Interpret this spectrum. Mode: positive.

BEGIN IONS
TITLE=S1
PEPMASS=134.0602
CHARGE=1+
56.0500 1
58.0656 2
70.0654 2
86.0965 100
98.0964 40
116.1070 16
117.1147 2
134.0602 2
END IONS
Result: No confident formula. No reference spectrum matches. Observed at 0.3 min.

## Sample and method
Species named by the depositors: Bacteria
Instrument: Q Exactive
Strain: JB182
Treatment: iron added
Title: Cheese culture extracts 20190516
Keywords: cheese, bacteria, siderophore
